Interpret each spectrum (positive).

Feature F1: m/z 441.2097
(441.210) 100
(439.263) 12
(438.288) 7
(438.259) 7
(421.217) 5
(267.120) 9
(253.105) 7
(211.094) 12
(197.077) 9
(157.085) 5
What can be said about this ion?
The ion is C20H34NaO9+. This scan alone may not settle the call. It comes off at 310 s.

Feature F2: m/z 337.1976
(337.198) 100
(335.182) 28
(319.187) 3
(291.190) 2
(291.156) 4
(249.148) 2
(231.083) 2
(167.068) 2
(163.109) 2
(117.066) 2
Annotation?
C17H30NaO5+; most likely C17H30O5 as [M+Na]+. No structure assigned. It comes off at 304 s.

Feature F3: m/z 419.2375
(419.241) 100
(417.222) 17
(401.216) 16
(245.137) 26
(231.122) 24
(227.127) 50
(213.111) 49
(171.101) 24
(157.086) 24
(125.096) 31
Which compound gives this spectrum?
Fragments with one fitting formula: 157.086 C8H13O3+, 125.096 C8H13O+. Tentative formulas, best first: C19H35N2O8+ (score 0.26, explains 71%). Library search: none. It comes off at 312 s.

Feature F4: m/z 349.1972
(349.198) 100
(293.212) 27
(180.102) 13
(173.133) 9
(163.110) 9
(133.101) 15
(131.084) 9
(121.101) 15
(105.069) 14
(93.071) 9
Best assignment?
Fragments with one fitting formula: 133.101 C10H13+, 121.101 C9H13+, 105.069 C8H9+. No formula scored well. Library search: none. It comes off at 307 s.

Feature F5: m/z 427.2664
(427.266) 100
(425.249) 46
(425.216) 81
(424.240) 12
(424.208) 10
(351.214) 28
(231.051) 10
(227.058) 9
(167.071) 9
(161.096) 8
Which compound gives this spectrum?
No formula scored well. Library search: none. It comes off at 300 s.

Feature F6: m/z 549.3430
(549.343) 40 "C32H45N4O4+ precursor"
(426.271) 11
(425.265) 23
(424.259) 19 "C25H34N3O3+"
(302.191) 4
(301.187) 24
(300.182) 100 "C18H24N2O2+•"
(299.175) 51 "C18H23N2O2+"
Identity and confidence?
C32H45N4O4+; most likely C32H44N4O4 as [M+H]+. No structure assigned. Class: Tetrapyrroles and derivatives. This scan alone may not settle the call. Confidence 0.88. It comes off at 308 s.

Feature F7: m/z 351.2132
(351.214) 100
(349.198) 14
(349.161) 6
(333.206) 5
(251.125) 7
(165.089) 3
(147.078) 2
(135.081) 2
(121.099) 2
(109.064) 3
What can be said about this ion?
Ion formula probably C18H32NaO5+. It comes off at 298 s.

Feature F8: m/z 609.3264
(609.327) 15 "C33H45N4O7+ precursor"
(607.310) 14
(484.245) 6
(303.169) 20 "C17H23N2O3+"
(287.137) 3
(191.069) 4 "C11H11O3+"
(182.082) 4
(181.104) 6
(180.101) 100 "C10H14NO2+"
What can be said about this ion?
C33H45N4O7+; most likely C33H44N4O7 as [M+H]+. No structure assigned. Confidence 0.83. It comes off at 307 s.
Structure candidates for C33H44N4O7 [M+H]+, most likely first: CCC1=C(C)C(Cc2[nH]c(Cc3[nH]c(CC4NC(=O)C(C)=C4CCO)c(C)c3CCC(=O)O)c(CCC(=O)O)c2C)NC1=O (30%); CC=C1C(=O)NC(Cc2[nH]c(Cc3[nH]c(=CC4NC(=O)C(C)C4CC)c(=CO)c3CCC(=O)O)c(CCC(=O)O)c2C)C1C (4%); CCC1C(=O)NC(Cc2[nH]c(Cc3[nH]c(C=C4NC(=O)C(C)C4CC)c(C)c3CCC(=O)O)c(CCC(=O)O)c2C)C1=CO (4%); something else (62%)

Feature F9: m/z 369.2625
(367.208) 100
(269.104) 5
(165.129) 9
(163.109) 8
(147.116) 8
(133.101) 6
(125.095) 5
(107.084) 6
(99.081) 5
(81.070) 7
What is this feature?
Ion formula probably C21H37O5+. This scan alone may not settle the call. Some main peaks are unassigned, so the spectrum may be mixed. It comes off at 304 s.

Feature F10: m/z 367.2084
(367.207) 100 "C18H32NaO6+ precursor"
(365.228) 31
(365.195) 19
(349.199) 10 "C18H30NaO5+ (loss of H2O)"
(307.188) 6 "C16H28NaO4+ (loss of C2H4O2)"
(251.123) 9
(175.111) 6 "C12H15O+"
(163.109) 6 "C9H16NaO+"
(151.112) 7 "C10H15O+"
(123.081) 9 "C8H11O+"
Identity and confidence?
The ion is C18H32NaO6+. This scan alone may not settle the call. Confidence 0.90. It comes off at 305 s.

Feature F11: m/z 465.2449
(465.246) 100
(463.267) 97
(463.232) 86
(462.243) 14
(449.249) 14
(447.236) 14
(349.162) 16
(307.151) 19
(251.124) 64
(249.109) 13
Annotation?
Neutral losses: H2O to 447.236. No formula scored well. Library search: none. It comes off at 302 s.

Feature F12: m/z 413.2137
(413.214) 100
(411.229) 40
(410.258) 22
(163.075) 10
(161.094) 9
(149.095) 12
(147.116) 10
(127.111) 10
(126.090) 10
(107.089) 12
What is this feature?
Fragments with one fitting formula: 147.116 C11H15+. No formula scored well. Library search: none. It comes off at 302 s.

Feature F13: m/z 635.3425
(633.360) 42
(387.205) 10 "C25H27N2O2+"
(369.190) 8
(353.230) 10
(332.164) 15 "C22H22NO2+"
(331.164) 100
(327.165) 18 "C14H23N4O5+"
(204.063) 13
(202.082) 19
(148.073) 6 "C7H11NNaO+"
Which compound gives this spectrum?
Ion formula probably C33H48N4NaO7+. This ion alone may not settle the call. Confidence 0.60. It comes off at 315 s.

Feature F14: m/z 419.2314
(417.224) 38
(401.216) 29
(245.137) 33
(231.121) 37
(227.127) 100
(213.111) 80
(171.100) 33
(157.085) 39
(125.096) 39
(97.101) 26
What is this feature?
Fragments with one fitting formula: 125.096 C8H13O+, 97.101 C7H13+. Tentative formulas, best first: C18H35N4O5S+ (score 0.10, explains 82%). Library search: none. It comes off at 314 s.

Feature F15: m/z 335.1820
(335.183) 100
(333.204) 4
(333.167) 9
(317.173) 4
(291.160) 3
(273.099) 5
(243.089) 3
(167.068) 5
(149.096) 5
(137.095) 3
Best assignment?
Ion formula probably C17H28NaO5+. This scan alone may not settle the call. It comes off at 298 s.

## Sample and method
Organism or sample type: Homo sapiens
Mass spectrometer: maXis
Study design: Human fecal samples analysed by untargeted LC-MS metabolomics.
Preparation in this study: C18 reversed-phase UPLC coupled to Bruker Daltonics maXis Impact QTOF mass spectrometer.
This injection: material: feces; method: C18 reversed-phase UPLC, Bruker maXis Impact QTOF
Title: ONR - Human- QTOF
MassIVE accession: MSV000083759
